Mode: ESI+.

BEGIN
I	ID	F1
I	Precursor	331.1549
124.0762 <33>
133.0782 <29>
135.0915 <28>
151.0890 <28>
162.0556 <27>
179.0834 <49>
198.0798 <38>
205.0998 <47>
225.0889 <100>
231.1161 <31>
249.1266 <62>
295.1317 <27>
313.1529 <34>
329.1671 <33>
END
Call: Fragments with one fitting formula: 124.0762 C7H10NO+. Observed at 4.1 min.

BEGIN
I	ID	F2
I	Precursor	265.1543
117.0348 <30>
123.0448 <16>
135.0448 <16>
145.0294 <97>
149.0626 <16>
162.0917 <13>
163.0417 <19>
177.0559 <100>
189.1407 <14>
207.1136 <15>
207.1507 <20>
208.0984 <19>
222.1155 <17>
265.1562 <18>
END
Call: The ion is C14H21N2O3+. A better scan would help confirm this. Observed at 4.1 min.

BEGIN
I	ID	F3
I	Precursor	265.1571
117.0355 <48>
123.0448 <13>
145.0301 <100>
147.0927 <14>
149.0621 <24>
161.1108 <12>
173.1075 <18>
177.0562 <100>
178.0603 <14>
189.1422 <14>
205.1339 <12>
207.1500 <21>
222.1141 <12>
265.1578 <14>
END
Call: Fragments with one fitting formula: 123.0448 C7H7O2+. Observed at 4.1 min.

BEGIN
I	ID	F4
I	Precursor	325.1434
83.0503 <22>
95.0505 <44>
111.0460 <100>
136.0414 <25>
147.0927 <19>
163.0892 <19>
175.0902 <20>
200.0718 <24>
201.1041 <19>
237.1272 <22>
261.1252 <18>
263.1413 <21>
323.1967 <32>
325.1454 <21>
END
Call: Neutral losses: C6H10O5 to 163.0892. Fragments with one fitting formula: 83.0503 C5H7O+. Observed at 4.1 min.

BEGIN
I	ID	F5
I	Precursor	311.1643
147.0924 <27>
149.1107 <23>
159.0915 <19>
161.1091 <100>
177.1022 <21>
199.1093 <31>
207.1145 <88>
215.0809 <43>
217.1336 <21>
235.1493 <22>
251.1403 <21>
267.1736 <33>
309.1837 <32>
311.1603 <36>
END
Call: Neutral losses: CO2 to 267.1736, C6H10O5 to 149.1107. Observed at 4.1 min.

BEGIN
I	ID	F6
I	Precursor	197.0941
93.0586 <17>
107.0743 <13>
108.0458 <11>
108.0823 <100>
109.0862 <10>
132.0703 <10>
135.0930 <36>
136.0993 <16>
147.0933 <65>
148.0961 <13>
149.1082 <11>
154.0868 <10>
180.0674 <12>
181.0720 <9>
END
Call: Neutral losses: NH3 to 180.0674. Fragments with one fitting formula: 154.0868 C8H12NO2+. Observed at 4.1 min.

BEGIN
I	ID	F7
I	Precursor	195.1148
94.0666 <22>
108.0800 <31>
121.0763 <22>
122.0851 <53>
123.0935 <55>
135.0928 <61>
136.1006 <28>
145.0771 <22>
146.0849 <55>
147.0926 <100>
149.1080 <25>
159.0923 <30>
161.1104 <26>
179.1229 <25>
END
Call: Candidate ion formulas, none certain: C8H20O3P+, score 0.60. The first would be C8H19O3P as [M+H]+. Observed at 4.2 min.

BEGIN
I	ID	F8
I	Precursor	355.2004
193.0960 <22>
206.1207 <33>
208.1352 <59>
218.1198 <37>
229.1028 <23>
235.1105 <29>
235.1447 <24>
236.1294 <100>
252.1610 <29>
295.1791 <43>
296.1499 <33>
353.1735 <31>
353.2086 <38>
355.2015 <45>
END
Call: Best ion formula, uncertain: C21H27N2O3+. A better scan would help confirm this. Observed at 4.2 min.
Assigned peaks: 355.2015 = C21H27N2O3+ (precursor); 296.1499 = C18H20N2O2+•; 295.1791 = C19H23N2O+ (loss of C2H4O2); 252.1610 = C14H22NO3+; 236.1294 = C13H18NO3+; 235.1447 = C13H19N2O2+; 235.1105 = C17H15O+; 229.1028 = C18H13+; 193.0960 = C10H13N2O2+

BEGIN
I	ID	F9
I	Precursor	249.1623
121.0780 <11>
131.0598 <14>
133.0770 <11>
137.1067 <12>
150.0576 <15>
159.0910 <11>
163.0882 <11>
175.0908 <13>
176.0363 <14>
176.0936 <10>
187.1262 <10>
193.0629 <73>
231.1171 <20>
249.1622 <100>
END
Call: Unassigned. Observed at 4.2 min.

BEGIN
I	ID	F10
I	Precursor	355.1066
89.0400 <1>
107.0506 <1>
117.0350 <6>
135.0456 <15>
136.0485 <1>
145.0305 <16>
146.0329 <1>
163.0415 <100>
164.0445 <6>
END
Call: Candidate ion formulas, none certain: C14H19N4O5S+, score 0.14. Observed at 4.2 min.

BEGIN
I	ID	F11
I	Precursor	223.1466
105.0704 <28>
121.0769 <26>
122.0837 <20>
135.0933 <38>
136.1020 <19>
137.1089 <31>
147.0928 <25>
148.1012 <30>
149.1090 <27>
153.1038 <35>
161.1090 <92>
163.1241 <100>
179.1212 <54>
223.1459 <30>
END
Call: Fragments with one fitting formula: 105.0704 C8H9+. Observed at 4.2 min.

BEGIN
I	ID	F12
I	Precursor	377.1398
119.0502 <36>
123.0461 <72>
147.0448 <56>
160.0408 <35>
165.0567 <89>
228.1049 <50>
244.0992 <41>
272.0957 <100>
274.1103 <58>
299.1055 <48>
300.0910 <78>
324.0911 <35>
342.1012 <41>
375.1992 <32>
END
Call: Neutral losses: H2O + NH3 to 342.1012. Observed at 4.3 min.

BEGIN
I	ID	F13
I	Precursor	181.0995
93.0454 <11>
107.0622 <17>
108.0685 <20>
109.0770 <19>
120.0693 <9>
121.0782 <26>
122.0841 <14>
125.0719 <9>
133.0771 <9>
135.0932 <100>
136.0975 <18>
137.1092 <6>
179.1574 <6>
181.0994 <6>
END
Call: Neutral losses: C2H4O2 to 121.0782. Fragments with one fitting formula: 125.0719 C6H9N2O+, 109.0770 C6H9N2+. Candidate ion formulas, none certain: C7H18O3P+, score 0.13. Observed at 4.3 min.

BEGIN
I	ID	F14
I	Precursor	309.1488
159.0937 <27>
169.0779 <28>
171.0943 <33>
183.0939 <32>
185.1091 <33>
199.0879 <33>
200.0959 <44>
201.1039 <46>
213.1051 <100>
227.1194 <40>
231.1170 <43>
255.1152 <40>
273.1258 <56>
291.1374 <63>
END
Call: Neutral losses: H2O to 291.1374. Observed at 4.3 min.

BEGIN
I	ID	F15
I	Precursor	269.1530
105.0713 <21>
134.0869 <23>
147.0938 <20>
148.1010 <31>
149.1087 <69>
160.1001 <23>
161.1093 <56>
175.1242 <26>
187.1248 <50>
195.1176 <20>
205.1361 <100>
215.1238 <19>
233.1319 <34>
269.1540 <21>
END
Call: Neutral losses: 2 H2O to 233.1319, CH2O2 + H2O to 205.1361. Observed at 4.3 min.

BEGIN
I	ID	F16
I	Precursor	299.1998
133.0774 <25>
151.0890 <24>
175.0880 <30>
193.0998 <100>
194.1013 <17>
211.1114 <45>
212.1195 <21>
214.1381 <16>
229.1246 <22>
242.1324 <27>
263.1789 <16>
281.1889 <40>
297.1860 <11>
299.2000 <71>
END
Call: Best ion formula, uncertain: C20H27O2+. Much of the strong signal is not assigned to this ion. Observed at 4.3 min.

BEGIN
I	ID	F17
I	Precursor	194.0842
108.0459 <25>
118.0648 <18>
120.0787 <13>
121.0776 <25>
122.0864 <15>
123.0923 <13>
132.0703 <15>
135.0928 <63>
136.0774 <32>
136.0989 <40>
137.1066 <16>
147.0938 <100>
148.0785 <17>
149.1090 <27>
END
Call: Neutral losses: CH2O2 to 148.0785. Observed at 4.3 min.

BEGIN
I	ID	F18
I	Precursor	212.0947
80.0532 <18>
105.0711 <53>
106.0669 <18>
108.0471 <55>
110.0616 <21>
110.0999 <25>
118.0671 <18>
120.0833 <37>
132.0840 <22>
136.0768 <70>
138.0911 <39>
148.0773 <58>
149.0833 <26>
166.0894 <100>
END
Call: Neutral losses: CH2O2 to 166.0894, C5H8O4 to 80.0532. Fragments with one fitting formula: 136.0768 C8H10NO+. Commonly read as 136.0768 (tyrosine immonium), though other structures fit. Observed at 4.3 min.

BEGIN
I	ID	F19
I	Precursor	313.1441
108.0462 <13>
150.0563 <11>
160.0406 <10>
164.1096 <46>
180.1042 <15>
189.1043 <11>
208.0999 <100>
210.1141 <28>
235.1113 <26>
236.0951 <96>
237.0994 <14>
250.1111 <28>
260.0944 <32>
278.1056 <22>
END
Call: Neutral losses: H2O + NH3 to 278.1056. Observed at 4.3 min.

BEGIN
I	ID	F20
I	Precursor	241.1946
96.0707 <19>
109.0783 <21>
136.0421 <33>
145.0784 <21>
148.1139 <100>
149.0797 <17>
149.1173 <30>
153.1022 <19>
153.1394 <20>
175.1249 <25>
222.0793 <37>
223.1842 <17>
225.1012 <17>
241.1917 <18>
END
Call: Neutral losses: H2O to 223.1842. Observed at 4.3 min.

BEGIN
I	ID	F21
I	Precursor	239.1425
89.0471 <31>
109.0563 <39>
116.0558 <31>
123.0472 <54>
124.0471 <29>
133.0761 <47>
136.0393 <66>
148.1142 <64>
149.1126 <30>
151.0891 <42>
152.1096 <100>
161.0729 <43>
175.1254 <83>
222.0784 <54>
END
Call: Neutral losses: CH2O2 + H2O to 175.1254. Observed at 4.4 min.

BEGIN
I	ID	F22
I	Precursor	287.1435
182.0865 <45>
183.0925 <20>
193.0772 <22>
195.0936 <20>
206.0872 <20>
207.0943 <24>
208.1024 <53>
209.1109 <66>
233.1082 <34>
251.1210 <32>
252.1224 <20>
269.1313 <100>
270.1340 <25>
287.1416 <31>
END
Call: Probably not a sample metabolite as such: calcium adduct ion, CaC15H23N2O+. Observed at 4.4 min.

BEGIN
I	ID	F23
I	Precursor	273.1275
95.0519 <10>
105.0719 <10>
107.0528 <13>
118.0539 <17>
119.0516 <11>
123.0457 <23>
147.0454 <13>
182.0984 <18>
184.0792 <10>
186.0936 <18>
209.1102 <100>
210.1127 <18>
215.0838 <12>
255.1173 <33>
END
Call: Neutral losses: H2O to 255.1173, CH2O2 + H2O to 209.1102. Candidate ion formulas, none certain: C12H21N2O3S+, score 0.11. Observed at 4.4 min.

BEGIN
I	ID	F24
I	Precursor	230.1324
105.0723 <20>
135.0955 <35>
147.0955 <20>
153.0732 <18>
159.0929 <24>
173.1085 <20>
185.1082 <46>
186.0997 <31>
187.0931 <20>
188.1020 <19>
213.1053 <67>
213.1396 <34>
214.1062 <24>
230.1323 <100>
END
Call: Neutral losses: NH3 to 213.1053. Observed at 4.4 min.

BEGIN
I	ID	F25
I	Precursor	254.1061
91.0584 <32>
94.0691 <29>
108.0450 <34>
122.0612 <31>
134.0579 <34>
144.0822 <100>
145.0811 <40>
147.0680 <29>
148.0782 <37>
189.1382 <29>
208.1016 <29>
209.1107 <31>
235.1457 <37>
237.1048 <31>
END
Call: Neutral losses: CH2O2 to 208.1016. Fragments with one fitting formula: 108.0450 C6H6NO+. Observed at 4.5 min.

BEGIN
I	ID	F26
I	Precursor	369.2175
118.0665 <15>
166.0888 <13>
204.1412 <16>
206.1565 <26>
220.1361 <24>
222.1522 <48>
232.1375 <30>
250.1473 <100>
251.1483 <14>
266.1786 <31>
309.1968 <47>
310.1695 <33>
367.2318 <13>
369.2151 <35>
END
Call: Best ion formula, uncertain: C22H29N2O3+. Observed at 4.5 min.

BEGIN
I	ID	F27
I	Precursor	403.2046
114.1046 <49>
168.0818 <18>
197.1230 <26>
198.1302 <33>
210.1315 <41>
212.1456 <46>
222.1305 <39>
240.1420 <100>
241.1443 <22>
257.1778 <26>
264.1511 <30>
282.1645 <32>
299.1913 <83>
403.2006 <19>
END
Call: Candidate ion formulas, none certain: C22H31N2O3S+, score 0.24. Observed at 4.6 min.

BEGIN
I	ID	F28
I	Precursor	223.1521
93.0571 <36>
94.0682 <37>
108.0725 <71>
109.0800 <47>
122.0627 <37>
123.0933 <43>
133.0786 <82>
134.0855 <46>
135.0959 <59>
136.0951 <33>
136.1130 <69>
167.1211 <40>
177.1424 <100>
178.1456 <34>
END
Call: No annotation. Observed at 4.6 min.

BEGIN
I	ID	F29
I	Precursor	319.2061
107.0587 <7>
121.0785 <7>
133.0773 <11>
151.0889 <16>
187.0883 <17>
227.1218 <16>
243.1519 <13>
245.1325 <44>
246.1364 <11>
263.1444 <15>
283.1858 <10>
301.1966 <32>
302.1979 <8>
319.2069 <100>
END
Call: Neutral losses: H2O to 301.1966, 2 H2O to 283.1858, C4H8 to 263.1444. Observed at 4.7 min.

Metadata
Sample origin: Solanum tuberosum
Instrument: maXis Impact
Study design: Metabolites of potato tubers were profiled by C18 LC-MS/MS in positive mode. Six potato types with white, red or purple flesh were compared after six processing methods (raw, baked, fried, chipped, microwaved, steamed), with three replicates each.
Treatment: Chips
Flesh color: White
Strain: Russet Burbank
Material: potato tuber
Method: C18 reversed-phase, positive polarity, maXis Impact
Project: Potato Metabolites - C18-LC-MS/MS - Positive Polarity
Tags: Potato metabolites
MassIVE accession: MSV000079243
